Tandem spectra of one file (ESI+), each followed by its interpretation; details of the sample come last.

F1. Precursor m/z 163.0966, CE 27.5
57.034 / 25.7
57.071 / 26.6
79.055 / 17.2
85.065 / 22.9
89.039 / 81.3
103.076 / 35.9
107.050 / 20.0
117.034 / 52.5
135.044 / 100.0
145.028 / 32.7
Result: Likely formula C7H14O4 ([M+H]+, ion C7H15O4+).

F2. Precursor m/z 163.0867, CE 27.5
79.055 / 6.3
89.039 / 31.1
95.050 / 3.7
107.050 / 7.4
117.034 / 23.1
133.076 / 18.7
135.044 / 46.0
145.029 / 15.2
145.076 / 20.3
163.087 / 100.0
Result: Likely formula C9H10N2O ([M+H]+, ion C9H11N2O+). Estimated probability 0.85.
Peak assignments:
- 79.055 C6H7+
- 89.039 C7H5+
- 95.050 C6H7O+
- 107.050 C7H7O+
- 117.034 C8H5O+
- 133.076 C8H9N2+
- 145.076 C9H9N2+
- 163.087 precursor

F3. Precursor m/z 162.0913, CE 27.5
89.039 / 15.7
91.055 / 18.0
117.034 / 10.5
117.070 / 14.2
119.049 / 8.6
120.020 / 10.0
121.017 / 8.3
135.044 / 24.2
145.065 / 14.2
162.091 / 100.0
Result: Ion formula C10H12NO+; adduct and structure open. Estimated probability 0.95.
Peak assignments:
- 89.039 C7H5+
- 91.055 C7H7+
- 117.034 C8H5O+
- 117.070 C9H9+
- 119.049 C8H7O+
- 145.065 C10H9O+
- 162.091 precursor

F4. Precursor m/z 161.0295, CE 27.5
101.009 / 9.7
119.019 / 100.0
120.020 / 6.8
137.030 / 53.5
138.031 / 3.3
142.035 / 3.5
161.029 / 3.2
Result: Reads as magnesium adduct ion (MgC4H9O5+). Estimated probability 0.83.

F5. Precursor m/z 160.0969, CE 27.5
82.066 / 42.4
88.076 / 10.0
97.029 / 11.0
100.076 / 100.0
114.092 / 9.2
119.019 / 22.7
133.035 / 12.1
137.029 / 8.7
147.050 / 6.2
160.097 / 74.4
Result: Likely formula C7H13NO3 ([M+H]+, ion C7H14NO3+). Estimated probability 0.84.
Peak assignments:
- 82.066 C5H8N+
- 88.076 C4H10NO+
- 97.029 C5H5O2+
- 100.076 C5H10NO+
- 114.092 C6H12NO+
- 160.097 precursor

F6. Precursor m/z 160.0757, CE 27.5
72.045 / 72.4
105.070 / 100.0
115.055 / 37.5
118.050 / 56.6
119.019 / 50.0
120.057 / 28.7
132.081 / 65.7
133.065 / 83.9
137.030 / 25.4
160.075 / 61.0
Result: Likely formula C10H9NO ([M+H]+, ion C10H10NO+). Estimated probability 0.81.
Peak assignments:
- 72.045 C3H6NO+
- 105.070 C8H9+
- 115.055 C9H7+
- 120.057 C8H8O+•
- 132.081 C9H10N+
- 133.065 C9H9O+
- 160.075 precursor

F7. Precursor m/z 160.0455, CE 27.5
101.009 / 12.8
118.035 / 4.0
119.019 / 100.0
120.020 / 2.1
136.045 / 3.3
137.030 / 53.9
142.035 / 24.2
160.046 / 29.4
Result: Reads as magnesium adduct ion (MgC4H10NO4+). Estimated probability 0.59.

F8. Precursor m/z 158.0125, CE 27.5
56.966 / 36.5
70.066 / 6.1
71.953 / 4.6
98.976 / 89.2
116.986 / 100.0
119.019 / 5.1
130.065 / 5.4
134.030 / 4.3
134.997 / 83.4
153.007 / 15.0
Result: Reads as calcium adduct ion (CaC4H8NO3+). Estimated probability 0.91.

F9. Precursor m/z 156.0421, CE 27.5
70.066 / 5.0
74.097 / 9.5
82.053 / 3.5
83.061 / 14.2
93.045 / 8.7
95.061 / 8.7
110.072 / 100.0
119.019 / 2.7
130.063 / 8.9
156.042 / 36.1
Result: By mass alone: 93.045 C5H5N2+. No confident formula. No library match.

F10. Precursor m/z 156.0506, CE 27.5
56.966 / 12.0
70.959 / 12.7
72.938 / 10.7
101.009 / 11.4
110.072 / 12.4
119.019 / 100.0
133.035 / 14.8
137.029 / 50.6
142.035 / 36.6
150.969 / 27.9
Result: Reads as magnesium adduct ion (MgC5H10NO3+). Estimated probability 0.52.

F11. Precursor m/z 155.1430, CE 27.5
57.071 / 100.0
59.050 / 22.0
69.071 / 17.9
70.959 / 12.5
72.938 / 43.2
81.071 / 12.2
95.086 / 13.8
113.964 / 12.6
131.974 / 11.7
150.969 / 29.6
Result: Tentative composition C10H19O+. This spectrum alone may not be enough to confirm it. Estimated probability 0.83.
Peak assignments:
- 57.071 C4H9+
- 59.050 C3H7O+
- 69.071 C5H9+
- 81.071 C6H9+
- 95.086 C7H11+

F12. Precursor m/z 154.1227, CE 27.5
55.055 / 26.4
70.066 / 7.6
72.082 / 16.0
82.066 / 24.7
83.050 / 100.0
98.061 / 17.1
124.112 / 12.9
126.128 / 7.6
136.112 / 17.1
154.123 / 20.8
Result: Likely formula C9H15NO ([M+H]+, ion C9H16NO+). Estimated probability 0.82.
Peak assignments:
- 55.055 C4H7+
- 70.066 C4H8N+
- 72.082 C4H10N+
- 82.066 C5H8N+
- 83.050 C5H7O+
- 98.061 C5H8NO+
- 124.112 C8H14N+
- 126.128 C8H16N+
- 136.112 C9H14N+
- 154.123 precursor

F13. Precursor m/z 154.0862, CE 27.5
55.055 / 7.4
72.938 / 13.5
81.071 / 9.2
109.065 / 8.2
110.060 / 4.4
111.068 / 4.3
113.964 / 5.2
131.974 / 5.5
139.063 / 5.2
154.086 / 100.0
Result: Ion formula C8H12NO2+; adduct and structure open. Estimated probability 0.98.
Peak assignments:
- 55.055 C4H7+
- 81.071 C6H9+
- 109.065 C7H9O+
- 110.060 C6H8NO+
- 139.063 C7H9NO2+•
- 154.086 precursor

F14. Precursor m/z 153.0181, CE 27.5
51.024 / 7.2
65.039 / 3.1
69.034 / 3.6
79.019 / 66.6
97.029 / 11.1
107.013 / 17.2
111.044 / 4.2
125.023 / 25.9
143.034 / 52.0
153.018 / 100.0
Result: [M+H-H2O]+ of C7H6O5, probably Gallic acid, O=C(O)c1cc(O)c(O)c(O)c1. Class: Benzene and substituted derivatives. Estimated probability 0.78.
Peak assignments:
- 51.024 C4H3+
- 65.039 C5H5+
- 69.034 C4H5O+
- 79.019 C5H3O+
- 97.029 C5H5O2+
- 125.023 C6H5O3+
- 153.018 precursor
Ranked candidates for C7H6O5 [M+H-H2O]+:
- Gallic acid, O=C(O)c1cc(O)c(O)c(O)c1, p=78%
- not listed, p=22%

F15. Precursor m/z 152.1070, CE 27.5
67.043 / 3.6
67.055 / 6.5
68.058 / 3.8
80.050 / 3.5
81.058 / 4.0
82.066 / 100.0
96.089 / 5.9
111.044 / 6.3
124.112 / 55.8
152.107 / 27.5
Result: Likely formula C9H13NO ([M+H]+, ion C9H14NO+). Estimated probability 0.87.
Peak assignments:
- 67.055 C5H7+
- 82.066 C5H8N+
- 124.112 C8H14N+
- 152.107 precursor

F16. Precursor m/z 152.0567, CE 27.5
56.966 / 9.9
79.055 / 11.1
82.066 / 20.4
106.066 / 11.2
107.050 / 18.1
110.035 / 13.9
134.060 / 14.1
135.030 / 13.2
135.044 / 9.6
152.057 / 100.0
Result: Tentative composition C5H6N5O+.

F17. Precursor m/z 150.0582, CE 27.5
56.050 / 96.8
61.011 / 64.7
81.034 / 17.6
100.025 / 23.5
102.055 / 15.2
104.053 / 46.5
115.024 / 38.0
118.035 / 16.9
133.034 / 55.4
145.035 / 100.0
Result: Likely formula C5H11NO2S ([M+H]+, ion C5H12NO2S+).

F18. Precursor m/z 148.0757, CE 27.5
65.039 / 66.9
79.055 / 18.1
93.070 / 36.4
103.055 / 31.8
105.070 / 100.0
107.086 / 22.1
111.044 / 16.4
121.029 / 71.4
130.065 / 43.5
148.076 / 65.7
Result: Tentative composition C9H10NO+. This spectrum alone may not be enough to confirm it. Estimated probability 0.84.
Peak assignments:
- 65.039 C5H5+
- 79.055 C6H7+
- 93.070 C7H9+
- 103.055 C8H7+
- 105.070 C8H9+
- 130.065 C9H8N+
- 148.076 precursor
Ranked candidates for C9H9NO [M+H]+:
- OC1=NCCc2ccccc21, p=47%
- not listed, p=53%

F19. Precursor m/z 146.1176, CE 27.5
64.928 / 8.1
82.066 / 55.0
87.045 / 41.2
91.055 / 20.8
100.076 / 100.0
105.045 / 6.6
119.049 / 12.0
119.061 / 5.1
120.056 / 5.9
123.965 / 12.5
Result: Tentative composition C7H16NO2+. This spectrum alone may not be enough to confirm it. Estimated probability 0.84.
Peak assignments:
- 82.066 C5H8N+
- 87.045 C4H7O2+
- 100.076 C5H10NO+

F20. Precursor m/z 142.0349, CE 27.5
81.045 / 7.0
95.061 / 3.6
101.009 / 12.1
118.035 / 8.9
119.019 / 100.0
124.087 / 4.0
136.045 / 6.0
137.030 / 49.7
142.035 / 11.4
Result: Reads as magnesium adduct ion (MgC4H8NO3+). Estimated probability 0.95.

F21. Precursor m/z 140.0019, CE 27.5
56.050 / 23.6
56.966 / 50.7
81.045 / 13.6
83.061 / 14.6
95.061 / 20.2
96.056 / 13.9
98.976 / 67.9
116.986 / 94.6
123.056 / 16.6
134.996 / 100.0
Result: Reads as inorganic or metal-containing ion. Estimated probability 0.80.

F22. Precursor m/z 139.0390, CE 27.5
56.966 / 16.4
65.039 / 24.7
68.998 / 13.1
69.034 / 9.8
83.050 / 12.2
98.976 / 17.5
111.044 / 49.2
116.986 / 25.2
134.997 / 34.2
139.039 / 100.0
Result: Likely formula C7H6O3 ([M+H]+, ion C7H7O3+). Estimated probability 0.80.
Peak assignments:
- 65.039 C5H5+
- 68.998 C3HO2+
- 69.034 C4H5O+
- 83.050 C5H7O+
- 111.044 C6H7O2+
- 139.039 precursor
Ranked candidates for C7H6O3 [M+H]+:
- 3,6-dihydroxycyclohepta-2,4,6-trien-1-one, O=c1cc(O)ccc(O)c1, p=28%
- 2-hydroxy-5-methylcyclohexa-2,5-diene-1,4-dione, CC1=CC(=O)C(O)=CC1=O, p=9%
- not listed, p=63%

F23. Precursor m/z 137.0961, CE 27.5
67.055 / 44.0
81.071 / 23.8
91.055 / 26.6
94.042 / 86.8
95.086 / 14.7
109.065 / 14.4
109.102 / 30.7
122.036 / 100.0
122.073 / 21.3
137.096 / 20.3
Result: Likely formula C9H12O ([M+H]+, ion C9H13O+). Estimated probability 0.93.
Peak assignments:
- 67.055 C5H7+
- 81.071 C6H9+
- 91.055 C7H7+
- 94.042 C6H6O+•
- 95.086 C7H11+
- 109.065 C7H9O+
- 109.102 C8H13+
- 122.073 C8H10O+•
- 137.096 precursor
Ranked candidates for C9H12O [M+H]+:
- Mesitol, Cc1cc(C)c(O)c(C)c1, p=40%
- 2,4,4-trimethylcyclohexa-2,5-dien-1-one, CC1=CC(C)(C)C=CC1=O, p=20%
- 2,3,6-Trimethylphenol, Cc1ccc(C)c(O)c1C, p=6%
- 3,4,5-trimethylphenol, Cc1cc(O)cc(C)c1C, p=5%
- 2,3,5-trimethylphenol, Cc1cc(C)c(C)c(O)c1, p=4%
- not listed, p=25%

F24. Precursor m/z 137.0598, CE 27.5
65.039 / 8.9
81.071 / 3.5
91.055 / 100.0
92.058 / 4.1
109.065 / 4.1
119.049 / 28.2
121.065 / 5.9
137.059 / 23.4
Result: Likely formula C8H8O2 ([M+H]+, ion C8H9O2+). Estimated probability 0.82.
Peak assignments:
- 65.039 C5H5+
- 91.055 C7H7+
- 109.065 C7H9O+
- 119.049 C8H7O+
- 137.059 precursor
Ranked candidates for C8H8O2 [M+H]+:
- 3,4-Dihydroxystyrene, C=Cc1ccc(O)c(O)c1, p=16%
- 2-hydroxy-3-methylcyclohepta-2,4,6-trien-1-one, Cc1ccccc(=O)c1O, p=4%
- 2'-Hydroxyacetophenone, CC(=O)c1ccccc1O, p=3%
- Phenylacetic acid, O=C(O)Cc1ccccc1, p=3%
- not listed, p=74%

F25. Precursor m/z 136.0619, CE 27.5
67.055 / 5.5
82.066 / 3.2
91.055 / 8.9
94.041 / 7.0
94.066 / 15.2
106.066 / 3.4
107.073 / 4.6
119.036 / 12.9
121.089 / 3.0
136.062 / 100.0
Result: Tentative composition C5H6N5+.

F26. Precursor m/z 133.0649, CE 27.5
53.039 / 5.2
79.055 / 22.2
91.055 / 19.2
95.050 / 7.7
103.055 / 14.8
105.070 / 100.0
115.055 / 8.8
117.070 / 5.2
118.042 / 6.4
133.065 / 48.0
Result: Likely formula C9H8O ([M+H]+, ion C9H9O+). Estimated probability 0.73.
Peak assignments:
- 53.039 C4H5+
- 79.055 C6H7+
- 91.055 C7H7+
- 95.050 C6H7O+
- 103.055 C8H7+
- 105.070 C8H9+
- 115.055 C9H7+
- 133.065 precursor
Ranked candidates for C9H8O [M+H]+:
- 6-methyl-1-benzofuran, Cc1ccc2ccoc2c1, p=4%
- 4-Methylbenzofuran, Cc1cccc2occc12, p=3%
- 5-methyl-1-benzofuran, Cc1ccc2occc2c1, p=3%
- not listed, p=90%

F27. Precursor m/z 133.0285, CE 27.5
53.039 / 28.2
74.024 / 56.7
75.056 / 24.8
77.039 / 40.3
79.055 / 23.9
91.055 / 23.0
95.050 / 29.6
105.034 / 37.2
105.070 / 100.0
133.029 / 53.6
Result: Tentative composition C8H5O2+. Some main peaks are unassigned, so the spectrum may be mixed.

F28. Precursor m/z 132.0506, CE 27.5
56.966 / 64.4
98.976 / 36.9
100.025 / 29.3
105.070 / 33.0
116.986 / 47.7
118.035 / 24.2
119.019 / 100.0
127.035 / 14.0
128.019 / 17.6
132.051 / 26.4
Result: Reads as magnesium adduct ion (MgC3H10NO3+). Estimated probability 0.68.

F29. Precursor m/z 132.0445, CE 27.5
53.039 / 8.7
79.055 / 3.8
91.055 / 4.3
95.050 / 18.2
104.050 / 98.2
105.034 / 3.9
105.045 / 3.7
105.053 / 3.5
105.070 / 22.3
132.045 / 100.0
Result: Tentative composition C8H6NO+. This spectrum alone may not be enough to confirm it. Estimated probability 0.82.
Peak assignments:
- 104.050 C7H6N+
- 132.045 precursor

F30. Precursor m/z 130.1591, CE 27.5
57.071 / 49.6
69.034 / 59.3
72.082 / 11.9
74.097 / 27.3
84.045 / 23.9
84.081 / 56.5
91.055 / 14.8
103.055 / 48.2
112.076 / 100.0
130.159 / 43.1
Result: Tentative composition C8H20N+. This spectrum alone may not be enough to confirm it. Some main peaks are unassigned, so the spectrum may be mixed.

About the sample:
Source given for the study: Indigofera bungeana
MS platform: Q Exactive
Title: Reference metabolome of Indigofera bungeana, several tissues, redundant spectra removed
